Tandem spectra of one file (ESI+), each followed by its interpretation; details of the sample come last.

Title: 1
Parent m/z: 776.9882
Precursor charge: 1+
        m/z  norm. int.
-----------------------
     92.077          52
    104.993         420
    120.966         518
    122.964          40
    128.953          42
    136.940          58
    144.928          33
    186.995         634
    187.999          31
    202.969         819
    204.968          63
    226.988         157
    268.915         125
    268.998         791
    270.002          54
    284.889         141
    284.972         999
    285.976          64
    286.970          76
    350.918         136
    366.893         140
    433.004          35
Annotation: Reads as salt cluster ion (C16H27O20PNa9+). Confidence 0.59. RT = 1.1 min Collision energy 30.

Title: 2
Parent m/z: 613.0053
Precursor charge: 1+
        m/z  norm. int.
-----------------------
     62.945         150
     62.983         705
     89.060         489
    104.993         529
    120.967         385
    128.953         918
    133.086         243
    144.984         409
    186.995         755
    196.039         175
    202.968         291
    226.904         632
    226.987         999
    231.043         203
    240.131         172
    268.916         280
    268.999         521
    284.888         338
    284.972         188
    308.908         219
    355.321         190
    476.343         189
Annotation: Likely inorganic or metal-containing ion. Confidence 0.80. The spectrum may be mixed. RT = 1.2 min Collision energy 30.

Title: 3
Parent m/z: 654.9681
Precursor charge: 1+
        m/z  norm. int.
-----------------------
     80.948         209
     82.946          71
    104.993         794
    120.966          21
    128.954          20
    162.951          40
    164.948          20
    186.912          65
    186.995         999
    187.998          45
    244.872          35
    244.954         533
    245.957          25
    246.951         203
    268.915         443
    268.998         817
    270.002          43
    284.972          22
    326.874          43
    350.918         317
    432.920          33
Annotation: Reads as salt cluster ion (C14H21O14ClNa9+). Confidence 0.92. RT = 1.1 min Collision energy 30.

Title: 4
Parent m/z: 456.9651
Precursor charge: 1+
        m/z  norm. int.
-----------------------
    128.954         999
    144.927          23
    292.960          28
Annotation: Likely inorganic or metal-containing ion. A better scan would help confirm this. Confidence 0.78. RT = 1.1 min Collision energy 30.

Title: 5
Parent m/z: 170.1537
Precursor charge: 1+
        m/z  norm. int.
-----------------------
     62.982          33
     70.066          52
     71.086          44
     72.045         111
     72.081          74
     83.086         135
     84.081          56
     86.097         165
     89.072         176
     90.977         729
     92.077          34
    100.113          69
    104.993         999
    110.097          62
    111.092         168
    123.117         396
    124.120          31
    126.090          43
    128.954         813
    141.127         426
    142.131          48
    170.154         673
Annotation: Likely formula C10H19NO ([M+H]+, ion C10H20NO+). Some main peaks are unassigned, so the spectrum may be mixed. RT = 1.1 min Collision energy 30.

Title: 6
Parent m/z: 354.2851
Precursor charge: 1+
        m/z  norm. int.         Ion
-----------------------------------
     59.050         181    C3H7O+
     87.045         117   C4H7O2+
     92.077          66
    101.097          53   C6H13O+
    103.076         999  C5H11O2+
    104.079          83
    104.993         486
    105.996          85
    119.070          66  C5H11O3+
    128.953         133
    186.911         142
    186.995          96
    229.145          57
    250.092          69
    292.855          74
    309.348          63
Annotation: Likely formula C17H36O6 ([M+NH4]+, ion C17H40NO6+). Likely class: Organooxygen compounds. A better scan would help confirm this. Confidence 0.88. RT = 1.2 min Collision energy 30.
Possible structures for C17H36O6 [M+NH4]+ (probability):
  CCCCOCCOCCOCOCCOCCOCCCC: 38%
  something else: 62%

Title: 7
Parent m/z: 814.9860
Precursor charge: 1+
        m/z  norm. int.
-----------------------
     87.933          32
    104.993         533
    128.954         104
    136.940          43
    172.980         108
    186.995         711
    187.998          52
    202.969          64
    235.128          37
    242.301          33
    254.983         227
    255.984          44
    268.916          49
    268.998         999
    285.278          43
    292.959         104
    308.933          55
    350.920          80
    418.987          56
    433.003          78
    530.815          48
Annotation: Reads as salt cluster ion (C18H24O18F3Na10+). Confidence 0.78. RT = 1.1 min Collision energy 30.

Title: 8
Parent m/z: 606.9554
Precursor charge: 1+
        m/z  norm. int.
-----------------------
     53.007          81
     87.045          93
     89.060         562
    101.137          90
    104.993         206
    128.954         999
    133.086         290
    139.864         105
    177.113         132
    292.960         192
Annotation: Low-mass fragments fit 89.060 C4H9O2+, 87.045 C4H7O2+. The spectrum may be mixed. RT = 1.2 min Collision energy 30.

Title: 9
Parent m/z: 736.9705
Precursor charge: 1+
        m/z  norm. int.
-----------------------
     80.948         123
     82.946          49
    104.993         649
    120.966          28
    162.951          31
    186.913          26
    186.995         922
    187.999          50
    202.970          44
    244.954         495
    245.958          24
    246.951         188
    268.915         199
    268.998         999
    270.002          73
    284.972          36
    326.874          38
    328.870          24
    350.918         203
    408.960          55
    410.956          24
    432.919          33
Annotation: Reads as salt cluster ion (C16H24O16ClNa10+). Confidence 0.80. RT = 1.1 min Collision energy 30.

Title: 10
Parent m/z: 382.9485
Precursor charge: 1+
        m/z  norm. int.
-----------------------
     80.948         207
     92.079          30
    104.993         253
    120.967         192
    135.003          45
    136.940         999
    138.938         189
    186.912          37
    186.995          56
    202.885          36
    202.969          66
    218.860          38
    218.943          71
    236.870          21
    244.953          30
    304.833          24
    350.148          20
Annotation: Likely inorganic or metal-containing ion. Confidence 0.80. RT = 1.1 min Collision energy 30.

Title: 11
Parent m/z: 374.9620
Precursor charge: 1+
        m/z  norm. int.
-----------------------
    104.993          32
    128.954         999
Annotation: Likely inorganic or metal-containing ion. Confidence 0.80. RT = 1.1 min Collision energy 30.

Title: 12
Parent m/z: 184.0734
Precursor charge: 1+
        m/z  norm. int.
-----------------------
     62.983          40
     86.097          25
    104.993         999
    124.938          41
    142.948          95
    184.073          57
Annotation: Best ion formula, uncertain: C5H15NO4P+. Another ion of the same compound would help confirm this. Some main peaks are unassigned, so the spectrum may be mixed. RT = 1.2 min Collision energy 30.

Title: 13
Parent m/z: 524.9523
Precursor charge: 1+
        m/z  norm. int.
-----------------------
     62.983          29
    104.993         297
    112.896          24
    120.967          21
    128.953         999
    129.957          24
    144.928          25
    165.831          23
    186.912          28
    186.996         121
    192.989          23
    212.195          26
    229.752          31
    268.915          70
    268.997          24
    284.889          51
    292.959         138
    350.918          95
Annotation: Likely inorganic or metal-containing ion. Confidence 0.80. RT = 1.1 min Collision energy 30.

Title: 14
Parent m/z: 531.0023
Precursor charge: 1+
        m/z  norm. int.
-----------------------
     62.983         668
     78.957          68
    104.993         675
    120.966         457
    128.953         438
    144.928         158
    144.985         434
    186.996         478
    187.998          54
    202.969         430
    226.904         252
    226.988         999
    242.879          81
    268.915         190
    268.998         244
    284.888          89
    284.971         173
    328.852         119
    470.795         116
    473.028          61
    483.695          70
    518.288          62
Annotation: Likely inorganic or metal-containing ion. Confidence 0.80. The spectrum may be mixed. RT = 1.2 min Collision energy 30.

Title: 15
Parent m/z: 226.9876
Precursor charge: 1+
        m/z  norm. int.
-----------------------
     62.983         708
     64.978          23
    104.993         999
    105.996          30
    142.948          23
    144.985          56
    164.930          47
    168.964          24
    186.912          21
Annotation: Likely inorganic or metal-containing ion. Confidence 0.80. RT = 1.1 min Collision energy 30.

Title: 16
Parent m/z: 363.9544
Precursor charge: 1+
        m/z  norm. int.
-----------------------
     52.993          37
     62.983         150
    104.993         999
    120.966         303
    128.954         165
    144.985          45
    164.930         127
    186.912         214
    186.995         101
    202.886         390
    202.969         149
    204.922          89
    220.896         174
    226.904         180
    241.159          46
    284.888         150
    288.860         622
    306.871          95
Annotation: Likely inorganic or metal-containing ion. Confidence 0.80. RT = 1.2 min Collision energy 30.

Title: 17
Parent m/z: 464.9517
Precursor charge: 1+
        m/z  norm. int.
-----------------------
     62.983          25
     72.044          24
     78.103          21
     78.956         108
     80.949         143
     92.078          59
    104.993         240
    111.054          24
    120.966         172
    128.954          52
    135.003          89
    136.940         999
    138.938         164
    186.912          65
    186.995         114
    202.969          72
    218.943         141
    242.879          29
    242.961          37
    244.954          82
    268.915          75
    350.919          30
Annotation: Likely inorganic or metal-containing ion. Confidence 0.80. RT = 1.1 min Collision energy 30.

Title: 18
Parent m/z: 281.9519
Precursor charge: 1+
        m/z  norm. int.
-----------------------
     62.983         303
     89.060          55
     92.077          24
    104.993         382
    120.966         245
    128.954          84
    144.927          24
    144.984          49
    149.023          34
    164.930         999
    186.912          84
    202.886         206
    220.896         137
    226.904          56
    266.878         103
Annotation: Likely inorganic or metal-containing ion. Confidence 0.80. RT = 1.2 min Collision energy 30.

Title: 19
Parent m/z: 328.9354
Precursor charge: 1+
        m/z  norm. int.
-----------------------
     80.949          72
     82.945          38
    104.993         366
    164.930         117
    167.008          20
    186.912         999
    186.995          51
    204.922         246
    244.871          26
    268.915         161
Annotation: Likely inorganic or metal-containing ion. Confidence 0.80. RT = 1.1 min Collision energy 30.

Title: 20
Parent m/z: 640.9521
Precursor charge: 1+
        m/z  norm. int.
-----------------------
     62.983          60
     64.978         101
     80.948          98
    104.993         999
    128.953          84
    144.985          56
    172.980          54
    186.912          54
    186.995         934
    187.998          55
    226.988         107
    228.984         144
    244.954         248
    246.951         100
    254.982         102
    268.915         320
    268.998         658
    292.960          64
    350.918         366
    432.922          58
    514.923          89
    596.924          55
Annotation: Likely inorganic or metal-containing ion. Confidence 0.80. RT = 1.1 min Collision energy 30.

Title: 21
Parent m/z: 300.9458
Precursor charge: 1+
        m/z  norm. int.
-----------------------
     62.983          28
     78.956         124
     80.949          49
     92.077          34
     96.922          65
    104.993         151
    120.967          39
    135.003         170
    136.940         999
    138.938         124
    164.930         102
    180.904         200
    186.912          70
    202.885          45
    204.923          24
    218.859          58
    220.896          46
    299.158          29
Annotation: Likely inorganic or metal-containing ion. Confidence 0.80. RT = 1.1 min Collision energy 30.

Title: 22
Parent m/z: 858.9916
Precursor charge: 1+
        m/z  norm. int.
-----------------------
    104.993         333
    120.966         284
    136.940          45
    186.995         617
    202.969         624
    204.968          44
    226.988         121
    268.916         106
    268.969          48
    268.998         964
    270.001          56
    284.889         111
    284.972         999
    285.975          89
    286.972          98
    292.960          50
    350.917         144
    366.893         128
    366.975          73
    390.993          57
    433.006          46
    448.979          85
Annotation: Reads as salt cluster ion (C20H30O20Na10K+). Confidence 0.86. RT = 1.1 min Collision energy 30.

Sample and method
Source: Homo sapiens
Acquired on: Thermo Q Exactive Orbitrap
Sample: material: cultured cells; strain: mobilized peripheral blood CD34+ cells; chromatography: Reversed phase; ACQUITY UPLC HSS T3 (150 x 2.1mm,1.8um); group: mPB-CD34+
Data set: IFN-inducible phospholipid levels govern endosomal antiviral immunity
